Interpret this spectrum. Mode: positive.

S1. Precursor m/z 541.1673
251.1338 9
287.0205 9
331.0822 100 C17H15O7+
332.0803 18
421.4731 10
432.1160 10
436.8582 9
442.1966 10
471.3125 9
539.2946 13
Result: Ion formula probably C26H30NaO11+. It comes off at 5.0 min.

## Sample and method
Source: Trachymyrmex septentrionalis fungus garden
Instrument: maXis
Method: C18 reversed phase, ESI, maXis Q-TOF
Material: fungus garden
Extract: dichloromethane/methanol
Data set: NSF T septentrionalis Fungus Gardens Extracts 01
